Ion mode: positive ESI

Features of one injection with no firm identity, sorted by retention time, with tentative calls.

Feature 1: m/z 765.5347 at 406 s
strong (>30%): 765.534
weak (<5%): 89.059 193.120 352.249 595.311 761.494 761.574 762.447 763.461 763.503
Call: Tentative composition C38H78NaO13+. This ion alone may not settle the call.

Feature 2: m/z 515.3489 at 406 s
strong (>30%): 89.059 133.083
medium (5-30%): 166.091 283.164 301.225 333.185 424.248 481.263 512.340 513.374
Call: Tentative composition C28H52O6P+. Some main peaks are unassigned, so the spectrum may be mixed.

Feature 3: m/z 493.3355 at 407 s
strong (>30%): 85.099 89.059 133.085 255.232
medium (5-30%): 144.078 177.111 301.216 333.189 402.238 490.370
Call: Tentative composition C25H49O9+. A better scan would help confirm this.

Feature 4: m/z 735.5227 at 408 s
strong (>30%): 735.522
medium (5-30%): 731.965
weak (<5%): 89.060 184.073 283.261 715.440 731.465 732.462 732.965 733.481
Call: Tentative composition C37H76NaO12+. This ion alone may not settle the call.

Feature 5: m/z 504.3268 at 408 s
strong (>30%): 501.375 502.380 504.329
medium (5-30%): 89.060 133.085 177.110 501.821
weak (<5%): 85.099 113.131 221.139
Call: By mass alone: 133.085 C6H13O3+, 89.060 C4H9O2+. Possible markers: 133.085 (polyethylene glycol unit), 89.060 (polyethylene glycol unit).

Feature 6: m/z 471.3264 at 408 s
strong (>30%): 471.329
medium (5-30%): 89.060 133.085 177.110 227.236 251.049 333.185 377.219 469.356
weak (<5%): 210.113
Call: By mass alone: 89.060 C4H9O2+. Possible markers: 89.060 (polyethylene glycol unit).

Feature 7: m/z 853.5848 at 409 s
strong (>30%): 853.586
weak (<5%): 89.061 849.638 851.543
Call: Tentative composition C42H86NaO15+. This ion alone may not settle the call.

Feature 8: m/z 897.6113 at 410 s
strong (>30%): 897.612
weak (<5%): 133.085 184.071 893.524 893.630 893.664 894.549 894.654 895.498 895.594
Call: Tentative composition C44H90NaO16+. This ion alone may not settle the call.

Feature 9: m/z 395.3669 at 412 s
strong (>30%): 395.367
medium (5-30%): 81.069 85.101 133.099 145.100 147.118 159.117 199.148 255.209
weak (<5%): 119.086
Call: Ion formula C29H47+; adduct and structure open. A better scan would help confirm this. (p = 0.95).
Assigned peaks: 81.069: C6H9+; 85.101: C6H13+; 119.086: C9H11+; 145.100: C11H13+; 159.117: C12H15+; 199.148: C15H19+ (C14H28 lost); 255.209: C19H27+ (C10H20 lost); 395.367: C29H47+ precursor

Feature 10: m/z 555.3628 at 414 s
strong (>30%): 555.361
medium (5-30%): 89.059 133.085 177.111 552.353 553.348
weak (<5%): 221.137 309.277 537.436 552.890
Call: Formula candidates: C29H51N2O8+ (score 0.16, explains 54%). By mass alone: 89.059 C4H9O2+. Possible markers: 89.059 (polyethylene glycol unit).

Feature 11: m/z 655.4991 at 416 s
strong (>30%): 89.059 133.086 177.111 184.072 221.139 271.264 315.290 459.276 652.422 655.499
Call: By mass alone: 133.086 C6H13O3+, 89.059 C4H9O2+. Possible markers: 133.086 (polyethylene glycol unit), 89.059 (polyethylene glycol unit).

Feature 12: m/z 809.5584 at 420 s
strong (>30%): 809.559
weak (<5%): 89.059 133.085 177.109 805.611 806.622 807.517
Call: Tentative composition C40H82NaO14+. This ion alone may not settle the call.

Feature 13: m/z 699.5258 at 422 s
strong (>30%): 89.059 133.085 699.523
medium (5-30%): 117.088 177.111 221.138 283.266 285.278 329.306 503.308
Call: C36H75O12+; most likely C36H74O12 as [M+H]+. No structure assigned. A better scan would help confirm this. (p = 0.70).
Possible structures for C36H74O12 [M+H]+ (probability): CCCCCCCCCCCCCCOCCOCCOCCOCCOCCOCCOCCOCCOCCOCCOCCO 0.10; CCCCCCCCCCCCOCCCCOCCOCCOCCOCCOCCOCCOCCOCCOCCOCCO 0.03; something else 0.87
Assigned peaks: 89.059: C4H9O2+; 133.085: C6H13O3+; 177.111: C8H17O4+; 221.138: C10H21O5+; 285.278: C18H37O2+; 699.523: C36H75O12+ precursor

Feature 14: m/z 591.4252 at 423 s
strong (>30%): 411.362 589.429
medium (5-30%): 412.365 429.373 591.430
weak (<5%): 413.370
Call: C35H59O7+; most likely C35H58O7 as [M+H]+. No structure assigned. Some main peaks are unassigned, so the spectrum may be mixed.

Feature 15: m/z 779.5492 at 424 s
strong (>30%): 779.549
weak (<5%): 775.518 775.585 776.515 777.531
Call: Tentative composition C39H80NaO13+. This ion alone may not settle the call.

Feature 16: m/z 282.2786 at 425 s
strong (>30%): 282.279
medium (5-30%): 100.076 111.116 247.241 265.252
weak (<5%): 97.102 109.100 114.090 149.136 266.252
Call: A weak lead: FA 18:1 amide, C18H35NO, [M+H]+. (p = 0.57).
Assigned peaks: 100.076: C5H10NO+ (C13H26 lost); 109.100: C8H13+ (C10H23NO lost); 111.116: C8H15+ (C10H21NO lost); 114.090: C6H12NO+ (C12H24 lost); 247.241: C18H31+ (H2O + NH3 lost); 265.252: C18H33O+ (NH3 lost); 282.279: C18H36NO+ precursor

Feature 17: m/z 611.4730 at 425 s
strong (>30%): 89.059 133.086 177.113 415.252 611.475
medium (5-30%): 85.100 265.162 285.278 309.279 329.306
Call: By mass alone: 133.086 C6H13O3+, 89.059 C4H9O2+, 85.100 C6H13+. Possible markers: 133.086 (polyethylene glycol unit), 89.059 (polyethylene glycol unit).

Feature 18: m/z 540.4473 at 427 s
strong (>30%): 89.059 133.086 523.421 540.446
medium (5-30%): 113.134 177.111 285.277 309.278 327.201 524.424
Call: Tentative composition C28H62NO8+. A better scan would help confirm this.

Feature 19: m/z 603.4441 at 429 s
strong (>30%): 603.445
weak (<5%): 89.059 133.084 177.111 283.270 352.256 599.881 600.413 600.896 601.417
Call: Tentative composition C31H64NaO9+. This ion alone may not settle the call.

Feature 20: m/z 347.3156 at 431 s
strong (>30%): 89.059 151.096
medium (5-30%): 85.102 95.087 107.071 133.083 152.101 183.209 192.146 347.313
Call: C20H43O4+; most likely C20H42O4 as [M+H]+. No structure assigned. A better scan would help confirm this. (p = 0.78).
Possible structures for C20H42O4 [M+H]+ (probability): 2-[2-(2-tetradecoxyethoxy)ethoxy]ethanol, CCCCCCCCCCCCCCOCCOCCOCCO 0.35; 1-[2-[2-(2-hexoxyethoxy)ethoxy]ethoxy]octane, CCCCCCCCOCCOCCOCCOCCCCCC 0.03; something else 0.62
Assigned peaks: 85.102: C6H13+; 151.096: C6H15O4+ (C14H28 lost); 183.209: C13H27+ (C7H16O4 lost); 347.313: C20H43O4+ precursor

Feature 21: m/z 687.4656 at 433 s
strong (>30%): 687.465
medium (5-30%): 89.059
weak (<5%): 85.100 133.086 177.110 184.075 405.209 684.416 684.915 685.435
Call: By mass alone: 89.059 C4H9O2+, 85.100 C6H13+. Possible markers: 89.059 (polyethylene glycol unit).

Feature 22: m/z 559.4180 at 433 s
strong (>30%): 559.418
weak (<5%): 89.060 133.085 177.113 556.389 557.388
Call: Tentative composition C29H60NaO8+. A better scan would help confirm this.

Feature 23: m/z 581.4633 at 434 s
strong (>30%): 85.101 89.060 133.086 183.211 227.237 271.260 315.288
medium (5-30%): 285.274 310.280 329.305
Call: Tentative composition C31H65O9+. A better scan would help confirm this.

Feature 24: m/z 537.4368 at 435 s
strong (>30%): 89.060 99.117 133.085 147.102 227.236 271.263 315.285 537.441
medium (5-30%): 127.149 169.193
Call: Tentative composition C29H61O8+. This ion alone may not settle the call. (p = 0.64).
Assigned peaks: 99.117: C7H15+; 227.236: C15H31O+; 271.263: C17H35O2+

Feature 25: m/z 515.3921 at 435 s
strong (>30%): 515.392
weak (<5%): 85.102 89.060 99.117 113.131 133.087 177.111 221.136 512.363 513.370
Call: Tentative composition C27H56NaO7+. A better scan would help confirm this.

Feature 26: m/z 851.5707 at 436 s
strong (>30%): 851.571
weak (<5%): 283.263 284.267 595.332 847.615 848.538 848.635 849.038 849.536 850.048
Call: Tentative composition C42H84NaO15+. This ion alone may not settle the call.

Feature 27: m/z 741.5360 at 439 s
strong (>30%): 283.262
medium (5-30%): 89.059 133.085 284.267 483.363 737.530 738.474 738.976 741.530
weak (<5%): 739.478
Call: [M+H]+ of C38H76O13; a weak lead is CCCCCCCCCCCCCCCC(=O)OCCOCCOCCOCCOCCOCCOCCOCCOCCOCCOCCO or something close to it. (p = 0.66).
Possible structures for C38H76O13 [M+H]+ (probability): CCCCCCCCCCCCCCCC(=O)OCCOCCOCCOCCOCCOCCOCCOCCOCCOCCOCCO 0.66; something else 0.34
Assigned peaks: 89.059: C4H9O2+; 133.085: C6H13O3+; 283.262: C18H35O2+; 741.530: C38H77O13+ precursor

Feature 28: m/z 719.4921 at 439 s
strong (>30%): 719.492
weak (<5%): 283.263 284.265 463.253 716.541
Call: Tentative composition C36H72NaO12+. A better scan would help confirm this.

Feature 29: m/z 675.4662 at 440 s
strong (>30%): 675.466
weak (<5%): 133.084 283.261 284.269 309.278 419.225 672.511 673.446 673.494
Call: [M+Na]+ of C34H68O11; a weak lead is CCCCCCCCCCCCCCCC(=O)OCCOCCOCCOCCOCCOCCOCCOCCOCCO or something close to it. A better scan would help confirm this. (p = 0.62).
Possible structures for C34H68O11 [M+Na]+ (probability): CCCCCCCCCCCCCCCC(=O)OCCOCCOCCOCCOCCOCCOCCOCCOCCO 0.62; something else 0.38
Assigned peaks: 283.261: C18H35O2+; 309.278: C20H37O2+; 419.225: C18H36NaO9+; 675.466: C34H68NaO11+ precursor

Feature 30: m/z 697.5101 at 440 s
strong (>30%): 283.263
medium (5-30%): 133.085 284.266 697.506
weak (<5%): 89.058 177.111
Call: Tentative composition C36H73O12+. This ion alone may not settle the call. (p = 0.79).
Assigned peaks: 89.058: C4H9O2+; 133.085: C6H13O3+; 283.263: C18H35O2+; 697.506: C36H73O12+ precursor

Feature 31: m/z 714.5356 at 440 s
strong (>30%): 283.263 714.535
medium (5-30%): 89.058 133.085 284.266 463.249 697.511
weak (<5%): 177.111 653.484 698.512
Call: Tentative composition C36H76NO12+. This ion alone may not settle the call. (p = 0.81).
Assigned peaks: 133.085: C6H13O3+; 177.111: C8H17O4+; 283.263: C18H35O2+; 714.535: C36H76NO12+ precursor

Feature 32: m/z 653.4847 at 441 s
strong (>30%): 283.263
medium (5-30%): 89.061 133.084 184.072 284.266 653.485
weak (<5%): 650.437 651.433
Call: Tentative composition C34H69O11+. A better scan would help confirm this. (p = 0.78).
Possible structures for C34H68O11 [M+H]+ (probability): CCCCCCCCCCCCCCCC(=O)OCCOCCOCCOCCOCCOCCOCCOCCOCCO 0.10; something else 0.90
Assigned peaks: 184.072: C9H12O4+•; 283.263: C18H35O2+; 653.485: C34H69O11+ precursor

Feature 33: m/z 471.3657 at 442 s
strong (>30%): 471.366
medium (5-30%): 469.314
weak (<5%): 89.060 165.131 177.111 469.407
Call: Tentative composition C27H51O6+. A better scan would help confirm this.

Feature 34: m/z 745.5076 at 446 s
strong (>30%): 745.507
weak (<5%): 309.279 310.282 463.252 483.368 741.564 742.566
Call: Ion formula C38H74NaO12+; adduct and structure open. A better scan would help confirm this.
